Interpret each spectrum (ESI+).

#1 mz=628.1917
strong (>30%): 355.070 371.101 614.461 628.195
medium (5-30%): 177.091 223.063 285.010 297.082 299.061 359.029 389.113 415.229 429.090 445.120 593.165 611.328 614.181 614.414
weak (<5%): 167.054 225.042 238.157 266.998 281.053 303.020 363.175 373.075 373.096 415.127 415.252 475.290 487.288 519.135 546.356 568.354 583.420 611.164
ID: Likely siloxane background ion. (p = 0.95). Eluted at 4.0 min.

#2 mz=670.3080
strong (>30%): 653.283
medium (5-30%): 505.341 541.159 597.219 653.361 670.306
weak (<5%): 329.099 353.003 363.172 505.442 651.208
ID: Losses from the precursor: NH3 to 653.283. Tentative formulas, best first: C32H48NO14+, score 0.41. Eluted at 3.7 min.

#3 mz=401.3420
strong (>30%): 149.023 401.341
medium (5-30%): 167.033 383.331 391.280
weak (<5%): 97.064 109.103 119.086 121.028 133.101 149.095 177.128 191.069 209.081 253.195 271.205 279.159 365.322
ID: Composition C27H45O2+; not identified further. Much of the strong signal is not assigned to this ion. Eluted at 3.8 min.

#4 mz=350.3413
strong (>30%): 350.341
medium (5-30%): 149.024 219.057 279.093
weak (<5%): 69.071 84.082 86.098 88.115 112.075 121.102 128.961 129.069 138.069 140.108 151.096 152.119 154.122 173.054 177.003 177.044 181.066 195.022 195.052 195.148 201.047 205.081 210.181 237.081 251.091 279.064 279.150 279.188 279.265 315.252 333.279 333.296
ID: Best ion formula, uncertain: C23H44NO+. The call may need more than this one scan. Eluted at 3.8 min.

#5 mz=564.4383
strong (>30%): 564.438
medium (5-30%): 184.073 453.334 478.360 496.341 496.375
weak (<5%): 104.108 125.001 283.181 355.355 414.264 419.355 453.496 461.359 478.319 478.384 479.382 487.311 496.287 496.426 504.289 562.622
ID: Ion C30H63NO6P+, likely [M+H]+ of C30H62NO6P; structure open. Class: Glycerophospholipids. (p = 0.73). Eluted at 3.9 min.
Candidates, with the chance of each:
- 0.13 CCCCCCCCC=CCCCCCCCCCCCOCC(COP(=O)([O-])OCC[N+](C)(C)C)OC as [M+H]+
- 0.04 CCC=CCCOC(COCCCCCCCCCCCCCCCC)COP(=O)(O)OCC[N+](C)(C)C as [M+H]+
- 0.83 none of these
Peak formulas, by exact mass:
- 564.438 precursor
- 496.375 C25H55NO6P+ loss of C5H8
- 479.382 C26H56O5P+ loss of C4H7NO
- 453.334 C23H50O6P+ loss of C7H13N
- 355.355 C23H47O2+
- 184.073 C5H15NO4P+
- 125.001 C2H6O4P+
- 104.108 C5H14NO+

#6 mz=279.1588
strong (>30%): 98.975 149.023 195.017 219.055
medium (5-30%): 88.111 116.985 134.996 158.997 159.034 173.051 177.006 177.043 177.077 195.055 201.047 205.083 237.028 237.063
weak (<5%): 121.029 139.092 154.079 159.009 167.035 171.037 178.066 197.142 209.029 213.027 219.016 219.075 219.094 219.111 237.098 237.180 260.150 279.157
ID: Composition C16H23O4+; not identified further. May be an in-source fragment. Much of the strong signal is not assigned to this ion. Eluted at 3.8 min.

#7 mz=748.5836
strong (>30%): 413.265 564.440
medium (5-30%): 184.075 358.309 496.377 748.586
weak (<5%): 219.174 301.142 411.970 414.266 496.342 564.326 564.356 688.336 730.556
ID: Tentative formulas, best first: C41H83NO8P+, score 0.73. The first would be C41H82NO8P as [M+H]+. Assuming C41H83NO8P+: fragments: 564.440 C30H63NO6P+, 496.377 C25H55NO6P+, 413.265 C19H42O7P+, 358.309 C24H40NO+. Eluted at 3.9 min.

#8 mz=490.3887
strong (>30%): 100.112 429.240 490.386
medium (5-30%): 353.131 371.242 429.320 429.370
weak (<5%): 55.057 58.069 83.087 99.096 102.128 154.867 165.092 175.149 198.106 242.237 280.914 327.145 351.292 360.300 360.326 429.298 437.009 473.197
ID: Best ion formula, uncertain: C30H52NO4+. This scan alone may not settle the call. Eluted at 3.9 min.

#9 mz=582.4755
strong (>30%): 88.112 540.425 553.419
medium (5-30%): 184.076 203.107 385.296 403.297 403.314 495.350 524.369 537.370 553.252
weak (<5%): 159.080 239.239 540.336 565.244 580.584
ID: Losses from the precursor: C3H6 to 540.425. Fragments with one fitting formula: 88.112 C5H14N+. Eluted at 3.9 min.

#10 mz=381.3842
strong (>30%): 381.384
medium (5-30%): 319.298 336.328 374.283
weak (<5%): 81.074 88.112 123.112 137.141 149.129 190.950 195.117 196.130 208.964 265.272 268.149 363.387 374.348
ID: Composition C24H49N2O+; not identified further. This scan alone may not settle the call. Eluted at 3.9 min.

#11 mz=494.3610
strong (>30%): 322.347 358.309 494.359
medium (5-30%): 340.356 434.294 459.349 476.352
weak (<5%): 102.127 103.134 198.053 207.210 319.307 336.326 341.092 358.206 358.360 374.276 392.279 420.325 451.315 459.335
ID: A weak lead: LPE O-20:1, C25H52NO6P, [M+H]+. This scan alone may not settle the call. (p = 0.69). Eluted at 3.9 min.
Peak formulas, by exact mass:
- 494.359 precursor
- 476.352 C25H51NO5P+ loss of H2O
- 420.325 C22H47NO4P+ loss of C3H6O2
- 358.309 C24H40NO+ loss of CH13O5P
- 340.356 C22H46NO+ loss of C3H7O5P
- 322.347 C22H44N+ loss of C3H9O6P

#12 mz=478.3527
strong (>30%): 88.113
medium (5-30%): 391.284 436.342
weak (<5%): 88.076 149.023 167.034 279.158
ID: Losses from the precursor: C2H2O to 436.342. Tentative formulas, best first: C28H48NO5+, score 0.81. The first would be C28H47NO5 as [M+H]+. Assuming C28H48NO5+: fragments: 436.342 C26H46NO4+, 391.284 C24H39O4+, 149.023 C8H5O3+, 88.113 C5H14N+, 88.076 C4H10NO+. Eluted at 3.8 min.

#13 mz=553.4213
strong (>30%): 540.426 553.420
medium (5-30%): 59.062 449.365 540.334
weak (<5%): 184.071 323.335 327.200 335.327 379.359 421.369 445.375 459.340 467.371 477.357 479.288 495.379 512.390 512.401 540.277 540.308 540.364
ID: Best ion formula, uncertain: C31H57N2O6+. Another ion of the same compound would help confirm this. Much of the strong signal is not assigned to this ion. Eluted at 3.9 min.

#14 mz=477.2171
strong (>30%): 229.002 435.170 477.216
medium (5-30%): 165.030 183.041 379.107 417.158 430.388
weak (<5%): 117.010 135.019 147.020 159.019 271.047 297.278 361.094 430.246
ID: Best ion formula, uncertain: C22H39O7P2+. Class: Benzene and substituted derivatives. (p = 0.74). Eluted at 4.0 min.
Peak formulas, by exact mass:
- 477.216 precursor
- 435.170 C19H33O7P2+ loss of C3H6
- 417.158 C19H31O6P2+ loss of C3H8O
- 379.107 C15H25O7P2+ loss of C7H14
- 297.278 C19H37O2+ loss of C3H2O5P2
- 229.002 C5H11O6P2+
- 165.030 C5H10O4P+
- 147.020 C5H8O3P+

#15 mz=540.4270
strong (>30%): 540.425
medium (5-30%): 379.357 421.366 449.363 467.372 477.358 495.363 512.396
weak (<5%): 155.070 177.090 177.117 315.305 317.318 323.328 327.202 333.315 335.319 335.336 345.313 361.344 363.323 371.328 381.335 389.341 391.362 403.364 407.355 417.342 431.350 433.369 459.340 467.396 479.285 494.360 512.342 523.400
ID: Losses from the precursor: C2H4 to 512.396, C3H9NO2 to 449.363. Tentative formulas, best first: C31H58NO6+, score 0.74. Assuming C31H58NO6+: main product ions: 523.400 C31H55O6+, 512.396 C29H54NO6+, 477.358 C29H49O5+, 467.372 C28H51O5+, 449.363 C28H49O4+, 433.369 C28H49O3+, 431.350 C28H47O3+, 421.366 C27H49O3+, 389.341 C26H45O2+, 381.335 C24H45O3+, 379.357 C25H47O2+, 345.313 C24H41O+, 333.315 C23H41O+, 315.305 C23H39+, 177.090 C11H13O2+, 155.070 C8H11O3+. Eluted at 3.9 min.

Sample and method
Organism or sample type: Mus musculus
Sample: time: 10 months; material: plasma; treatment: maternal control diet plus BPA
Title: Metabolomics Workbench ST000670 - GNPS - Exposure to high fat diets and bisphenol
